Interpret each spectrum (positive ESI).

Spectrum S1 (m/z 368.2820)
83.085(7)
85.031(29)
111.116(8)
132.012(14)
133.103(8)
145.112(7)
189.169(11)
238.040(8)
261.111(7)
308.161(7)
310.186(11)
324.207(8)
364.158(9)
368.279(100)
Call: The ion is C21H38NO4+. A better scan would help confirm this. It comes off at 4.9 min.

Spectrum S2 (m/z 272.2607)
81.059(2)
101.057(2)
102.056(5) = C4H8NO2+
104.072(8) = C4H10NO2+
185.076(3)
214.051(3)
217.140(3)
228.200(2)
237.094(2)
242.126(3)
252.775(3)
254.248(16) = C16H32NO+
255.246(2)
272.261(100) = precursor
Call: Likely formula C16H33NO2 ([M+H]+, ion C16H34NO2+). A better scan would help confirm this. It comes off at 4.9 min.

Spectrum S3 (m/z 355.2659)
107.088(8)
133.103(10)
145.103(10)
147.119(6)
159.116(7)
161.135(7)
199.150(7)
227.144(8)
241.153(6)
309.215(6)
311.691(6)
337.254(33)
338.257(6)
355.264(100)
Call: Best ion formula, uncertain: C24H35O2+. A better scan would help confirm this. It comes off at 4.9 min.

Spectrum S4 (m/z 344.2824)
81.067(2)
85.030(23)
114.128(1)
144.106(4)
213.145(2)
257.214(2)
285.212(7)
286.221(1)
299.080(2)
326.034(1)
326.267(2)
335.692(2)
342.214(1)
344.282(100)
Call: Best ion formula, uncertain: C19H38NO4+. It comes off at 4.9 min.

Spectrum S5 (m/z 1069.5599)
129.057(15)
145.051(43)
147.069(15)
159.030(11)
175.151(12)
177.164(17) = C13H21+
217.198(12)
405.357(31) = C23H49O5+
423.364(100) = C30H47O+
424.368(28)
567.409(21)
568.426(15)
761.447(17)
923.534(11) = C49H79O16+
Call: Tentatively Soyasaponin bg, CC1=C(O)C(=O)CC(OC2CC(C)(C)CC3C4=CCC5C6(C)CCC(OC7OC(C(=O)O)C(O)C(O)C7OC7OC(CO)C(O)C(O)C7OC7OC(C)C(O)C(O)C7O)C(C)(CO)C6CCC5(C)C4(C)CCC23C)O1 or a related isomer (C54H84O21, [M+H]+). It comes off at 4.9 min.
Chance of each structure for C54H84O21 [M+H]+: Soyasaponin bg, CC1=C(O)C(=O)CC(OC2CC(C)(C)CC3C4=CCC5C6(C)CCC(OC7OC(C(=O)O)C(O)C(O)C7OC7OC(CO)C(O)C(O)C7OC7OC(C)C(O)C(O)C7O)C(C)(CO)C6CCC5(C)C4(C)CCC23C)O1 68%; other 32%

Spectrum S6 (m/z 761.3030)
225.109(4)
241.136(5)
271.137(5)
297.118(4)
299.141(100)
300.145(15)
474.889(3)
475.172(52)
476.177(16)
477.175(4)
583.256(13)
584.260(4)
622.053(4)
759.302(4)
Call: Best ion formula, uncertain: C39H45N4O12+. It comes off at 4.9 min.
Chance of each structure for C39H44N4O12 [M+H]+: Bilirubin glucuronide, C=CC1=C(C)C(=Cc2[nH]c(Cc3[nH]c(C=C4NC(=O)C(C)=C4C=C)c(C)c3CCC(=O)O)c(CCC(=O)OC3OC(C(=O)O)C(O)C(O)C3O)c2C)NC1=O 30%; mono(glucosyluronic acid)bilirubin, C=CC1=C(C)C(=Cc2[nH]c(Cc3[nH]c(C=C4NC(=O)C(C)=C4C=C)c(C)c3CCC(=O)OC3OC(C(=O)O)C(O)C(O)C3O)c(CCC(=O)O)c2C)NC1=O 12%; C=CC1=C(C)C(=Cc2[nH]c(Cc3[nH]c(C=C4NC(=O)C(C)=C4C=C)c(C)c3CCC(=O)O)c(CCC(=O)OC3C(O)OC(C(=O)O)C(O)C3O)c2C)NC1=O 8%; other 50%

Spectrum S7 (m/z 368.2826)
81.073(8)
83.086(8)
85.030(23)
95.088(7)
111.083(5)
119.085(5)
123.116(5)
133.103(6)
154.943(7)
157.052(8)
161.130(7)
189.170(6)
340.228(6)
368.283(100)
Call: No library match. Formula: undetermined. Small ions: 119.085 C9H11+, 83.086 C6H11+. It comes off at 4.9 min.

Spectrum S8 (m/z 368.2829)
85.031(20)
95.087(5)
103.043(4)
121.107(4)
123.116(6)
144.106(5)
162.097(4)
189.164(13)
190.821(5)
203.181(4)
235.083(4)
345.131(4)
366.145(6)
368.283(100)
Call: Best ion formula, uncertain: C21H38NO4+. A better scan would help confirm this. It comes off at 4.9 min.

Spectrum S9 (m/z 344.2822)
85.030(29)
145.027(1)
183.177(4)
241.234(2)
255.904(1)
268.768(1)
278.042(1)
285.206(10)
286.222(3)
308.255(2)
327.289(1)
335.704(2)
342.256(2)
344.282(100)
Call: Best ion formula, uncertain: C19H38NO4+. It comes off at 5.0 min.

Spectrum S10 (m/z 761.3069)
240.131(3)
241.135(5) = C15H17N2O+
271.147(16) = C21H19+
287.141(3)
299.090(3)
299.142(100)
300.109(3)
300.148(16)
301.143(5)
475.173(71)
476.183(11)
583.261(4)
585.282(4)
761.304(9) = precursor
Call: Best ion formula, uncertain: C39H45N4O12+. It comes off at 5.0 min.
Chance of each structure for C39H44N4O12 [M+H]+: Bilirubin glucuronide, C=CC1=C(C)C(=Cc2[nH]c(Cc3[nH]c(C=C4NC(=O)C(C)=C4C=C)c(C)c3CCC(=O)O)c(CCC(=O)OC3OC(C(=O)O)C(O)C(O)C3O)c2C)NC1=O 27%; mono(glucosyluronic acid)bilirubin, C=CC1=C(C)C(=Cc2[nH]c(Cc3[nH]c(C=C4NC(=O)C(C)=C4C=C)c(C)c3CCC(=O)OC3OC(C(=O)O)C(O)C(O)C3O)c(CCC(=O)O)c2C)NC1=O 24%; C=CC1=C(C)C(=Cc2[nH]c(Cc3[nH]c(C=C4NC(=O)C(C)=C4C=C)c(C)c3CCC(=O)OC3C(O)C(O)OC(C(=O)O)C3O)c(CCC(=O)O)c2C)NC1=O 6%; C=CC1=C(C)C(=Cc2[nH]c(Cc3[nH]c(C=C4NC(=O)C(C)=C4C=C)c(C)c3CCC(=O)O)c(CCC(=O)OC3C(O)C(O)OC(C(=O)O)C3O)c2C)NC1=O 6%; C=CC1=C(C)C(=Cc2[nH]c(Cc3[nH]c(C=C4NC(=O)C(C)=C4C=C)c(C)c3CCC(=O)O)c(CCC(=O)OC3C(O)OC(C(=O)O)C(O)C3O)c2C)NC1=O 4%; other 33%

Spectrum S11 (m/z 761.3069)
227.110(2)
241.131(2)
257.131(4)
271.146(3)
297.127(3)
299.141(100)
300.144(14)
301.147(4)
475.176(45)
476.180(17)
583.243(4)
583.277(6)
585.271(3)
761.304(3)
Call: Tentatively Bilirubin glucuronide, C=CC1=C(C)C(=Cc2[nH]c(Cc3[nH]c(C=C4NC(=O)C(C)=C4C=C)c(C)c3CCC(=O)O)c(CCC(=O)OC3OC(C(=O)O)C(O)C(O)C3O)c2C)NC1=O or a related isomer (C39H44N4O12, [M+H]+). Likely class: Tetrapyrroles and derivatives. It comes off at 5.0 min.
Chance of each structure for C39H44N4O12 [M+H]+: Bilirubin glucuronide, C=CC1=C(C)C(=Cc2[nH]c(Cc3[nH]c(C=C4NC(=O)C(C)=C4C=C)c(C)c3CCC(=O)O)c(CCC(=O)OC3OC(C(=O)O)C(O)C(O)C3O)c2C)NC1=O 23%; mono(glucosyluronic acid)bilirubin, C=CC1=C(C)C(=Cc2[nH]c(Cc3[nH]c(C=C4NC(=O)C(C)=C4C=C)c(C)c3CCC(=O)OC3OC(C(=O)O)C(O)C(O)C3O)c(CCC(=O)O)c2C)NC1=O 21%; C=CC1=C(C)C(=Cc2[nH]c(Cc3[nH]c(C=C4NC(=O)C(C)=C4C=C)c(C)c3CCC(=O)O)c(CCC(=O)OC3C(O)C(O)OC(C(=O)O)C3O)c2C)NC1=O 3%; C=CC1=C(C)C(=Cc2[nH]c(Cc3[nH]c(C=C4NC(=O)C(C)=C4C=C)c(C)c3CCC(=O)O)c(CCC(=O)OC3C(O)OC(C(=O)O)C(O)C3O)c2C)NC1=O 3%; other 50%

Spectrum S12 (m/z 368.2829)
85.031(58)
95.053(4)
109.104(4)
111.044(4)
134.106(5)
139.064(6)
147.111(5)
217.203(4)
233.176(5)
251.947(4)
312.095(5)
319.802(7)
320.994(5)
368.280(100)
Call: Best ion formula, uncertain: C21H38NO4+. A better scan would help confirm this. It comes off at 5.0 min.

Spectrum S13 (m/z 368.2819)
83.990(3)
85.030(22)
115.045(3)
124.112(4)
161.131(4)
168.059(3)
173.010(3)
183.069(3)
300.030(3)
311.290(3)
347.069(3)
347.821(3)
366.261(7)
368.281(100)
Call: Best ion formula, uncertain: C21H38NO4+. A better scan would help confirm this. It comes off at 5.0 min.

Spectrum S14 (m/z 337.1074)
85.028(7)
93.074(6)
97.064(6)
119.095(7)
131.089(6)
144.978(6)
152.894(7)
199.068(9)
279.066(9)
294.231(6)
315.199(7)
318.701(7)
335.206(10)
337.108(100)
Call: The ion is C20H17O5+. A better scan would help confirm this. It comes off at 5.0 min.

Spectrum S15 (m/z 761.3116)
196.100(2)
257.128(3)
271.146(6) = C21H19+
297.127(6)
299.142(100)
300.143(22)
301.147(5)
475.117(3)
475.174(62)
476.177(22)
477.180(3)
478.182(3)
585.264(3)
759.288(3)
Call: Best ion formula, uncertain: C39H45N4O12+. It comes off at 5.0 min.
Chance of each structure for C39H44N4O12 [M+H]+: Bilirubin glucuronide, C=CC1=C(C)C(=Cc2[nH]c(Cc3[nH]c(C=C4NC(=O)C(C)=C4C=C)c(C)c3CCC(=O)O)c(CCC(=O)OC3OC(C(=O)O)C(O)C(O)C3O)c2C)NC1=O 30%; mono(glucosyluronic acid)bilirubin, C=CC1=C(C)C(=Cc2[nH]c(Cc3[nH]c(C=C4NC(=O)C(C)=C4C=C)c(C)c3CCC(=O)OC3OC(C(=O)O)C(O)C(O)C3O)c(CCC(=O)O)c2C)NC1=O 12%; C=CC1=C(C)C(=Cc2[nH]c(Cc3[nH]c(C=C4NC(=O)C(C)=C4C=C)c(C)c3CCC(=O)O)c(CCC(=O)OC3C(O)OC(C(=O)O)C(O)C3O)c2C)NC1=O 8%; other 50%

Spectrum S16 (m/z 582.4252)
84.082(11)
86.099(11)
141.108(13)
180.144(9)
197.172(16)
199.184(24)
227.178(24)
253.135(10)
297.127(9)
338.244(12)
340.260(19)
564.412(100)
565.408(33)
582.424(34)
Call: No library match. Formula: undetermined. Losses from the precursor: H2O to 564.412. Small ions: 84.082 C5H10N+. It comes off at 5.1 min.

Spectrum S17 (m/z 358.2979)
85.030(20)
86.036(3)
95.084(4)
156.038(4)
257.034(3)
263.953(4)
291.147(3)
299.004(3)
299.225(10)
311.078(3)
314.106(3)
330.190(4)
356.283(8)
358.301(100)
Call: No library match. Formula: undetermined. Losses from the precursor: C3H9N to 299.225. Small ions: 85.030 C4H5O2+. It comes off at 5.1 min.

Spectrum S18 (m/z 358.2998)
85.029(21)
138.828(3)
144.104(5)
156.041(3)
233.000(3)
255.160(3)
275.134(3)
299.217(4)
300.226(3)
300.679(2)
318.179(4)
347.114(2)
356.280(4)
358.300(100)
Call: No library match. Formula: undetermined. Small ions: 85.029 C4H5O2+. It comes off at 5.1 min.

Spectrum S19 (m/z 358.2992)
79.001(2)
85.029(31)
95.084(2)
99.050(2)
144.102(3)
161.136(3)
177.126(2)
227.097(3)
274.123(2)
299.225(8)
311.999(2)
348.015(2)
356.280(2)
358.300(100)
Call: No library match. Formula: undetermined. Losses from the precursor: C3H9N to 299.225. Small ions: 85.029 C4H5O2+. It comes off at 5.2 min.

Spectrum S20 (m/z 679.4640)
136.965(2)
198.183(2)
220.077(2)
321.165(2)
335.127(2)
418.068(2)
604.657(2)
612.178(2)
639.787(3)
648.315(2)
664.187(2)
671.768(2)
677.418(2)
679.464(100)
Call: Best ion formula, uncertain: C33H68NaO12+. Another ion of the same compound would help confirm this. It comes off at 5.2 min.

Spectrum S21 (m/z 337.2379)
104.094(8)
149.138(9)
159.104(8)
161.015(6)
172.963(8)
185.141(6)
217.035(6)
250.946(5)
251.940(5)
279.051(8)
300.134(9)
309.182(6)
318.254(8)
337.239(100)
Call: Best ion formula, uncertain: C20H33O4+. A better scan would help confirm this. It comes off at 5.2 min.

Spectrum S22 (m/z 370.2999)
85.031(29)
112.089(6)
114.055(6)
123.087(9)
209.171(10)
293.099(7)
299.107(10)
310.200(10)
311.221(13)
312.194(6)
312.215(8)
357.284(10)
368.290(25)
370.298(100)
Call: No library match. Formula: undetermined. Small ions: 114.055 C5H8NO2+. It comes off at 5.2 min.

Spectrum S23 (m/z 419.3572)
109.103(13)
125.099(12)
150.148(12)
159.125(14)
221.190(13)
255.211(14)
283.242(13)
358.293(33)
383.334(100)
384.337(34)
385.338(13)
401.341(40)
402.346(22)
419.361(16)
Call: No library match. Formula: undetermined. Losses from the precursor: 2 H2O to 383.334. It comes off at 5.2 min.

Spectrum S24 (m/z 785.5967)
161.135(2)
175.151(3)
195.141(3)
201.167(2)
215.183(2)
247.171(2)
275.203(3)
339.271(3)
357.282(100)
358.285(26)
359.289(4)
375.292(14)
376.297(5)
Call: The ion is C48H81O8+. A better scan would help confirm this. It comes off at 5.2 min.

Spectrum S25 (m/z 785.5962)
135.121(3)
149.135(3)
161.134(3)
175.152(2)
201.169(2)
215.181(3)
247.172(2)
275.204(3)
339.269(3)
357.282(100) = C24H37O2+
358.285(24)
359.289(4)
375.293(16)
376.293(5)
Call: The ion is C48H81O8+. A better scan would help confirm this. It comes off at 5.2 min.

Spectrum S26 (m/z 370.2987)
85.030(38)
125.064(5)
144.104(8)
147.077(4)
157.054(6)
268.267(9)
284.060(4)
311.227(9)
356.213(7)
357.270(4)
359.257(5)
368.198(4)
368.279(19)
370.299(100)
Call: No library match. Formula: undetermined. Losses from the precursor: C3H9N to 311.227. It comes off at 5.2 min.

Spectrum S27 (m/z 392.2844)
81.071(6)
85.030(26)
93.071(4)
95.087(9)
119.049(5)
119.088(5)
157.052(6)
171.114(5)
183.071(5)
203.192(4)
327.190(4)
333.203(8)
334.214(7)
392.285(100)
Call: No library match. Formula: undetermined. Small ions: 93.071 C7H9+, 81.071 C6H9+. It comes off at 5.2 min.

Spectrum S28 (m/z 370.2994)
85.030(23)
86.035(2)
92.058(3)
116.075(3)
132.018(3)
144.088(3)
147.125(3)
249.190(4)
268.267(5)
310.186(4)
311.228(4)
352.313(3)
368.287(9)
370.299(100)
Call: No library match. Formula: undetermined. Losses from the precursor: C3H9N to 311.228. Small ions: 147.125 C5H15N4O+. It comes off at 5.2 min.

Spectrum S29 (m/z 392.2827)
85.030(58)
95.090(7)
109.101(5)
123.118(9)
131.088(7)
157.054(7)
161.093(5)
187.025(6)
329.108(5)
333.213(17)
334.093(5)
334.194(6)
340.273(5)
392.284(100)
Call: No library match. Formula: undetermined. Small ions: 123.118 C9H15+, 109.101 C8H13+. It comes off at 5.2 min.

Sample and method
Organism or sample type: Homo sapiens
Mass spectrometer: impact
Material: feces
Time: day 12
Clinical group: healthy
Extract: ethanol-water (9:1)
Method: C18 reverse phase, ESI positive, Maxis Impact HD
Dataset: Malawi Legume Study
